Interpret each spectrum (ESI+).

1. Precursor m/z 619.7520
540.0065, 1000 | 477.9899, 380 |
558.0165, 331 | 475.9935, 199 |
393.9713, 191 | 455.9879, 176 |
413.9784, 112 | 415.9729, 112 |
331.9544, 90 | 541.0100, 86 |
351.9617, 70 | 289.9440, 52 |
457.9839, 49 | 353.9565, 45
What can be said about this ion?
Likely inorganic or metal-containing ion. Estimated probability 0.80. RT 258 s.

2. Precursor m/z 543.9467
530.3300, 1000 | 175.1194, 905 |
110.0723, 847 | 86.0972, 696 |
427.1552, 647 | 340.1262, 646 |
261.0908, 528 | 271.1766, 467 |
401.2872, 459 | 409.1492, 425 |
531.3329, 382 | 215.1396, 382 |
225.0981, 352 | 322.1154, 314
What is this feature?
Low-mass fragments fit 86.0972 C5H12N+. Possible markers: 86.0972 (leucine or isoleucine immonium). RT 274 s.

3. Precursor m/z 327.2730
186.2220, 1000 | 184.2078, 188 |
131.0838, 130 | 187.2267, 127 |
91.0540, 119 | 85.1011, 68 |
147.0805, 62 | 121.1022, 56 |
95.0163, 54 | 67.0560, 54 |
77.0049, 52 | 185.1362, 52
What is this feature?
Low-mass fragments fit 121.1022 C9H13+, 91.0540 C7H7+, 85.1011 C6H13+. RT 468 s.

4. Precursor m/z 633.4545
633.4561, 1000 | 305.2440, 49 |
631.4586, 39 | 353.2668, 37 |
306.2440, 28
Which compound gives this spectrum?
Best ion formula, uncertain: C32H66NaO10+. This ion alone may not settle the call. RT 505 s.

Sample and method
Sample origin: Homo sapiens
Instrument: maXis
Study design: Human plasma from a cohort with HIV, AIDS and depression, plus healthy participants, was profiled to test a low-biomass untargeted metabolomics protocol. Groups are defined by health status, and extraction blanks are included.
Material: blood plasma
Clinical group: depression
Extract: ethanol-water (9:1)
Method: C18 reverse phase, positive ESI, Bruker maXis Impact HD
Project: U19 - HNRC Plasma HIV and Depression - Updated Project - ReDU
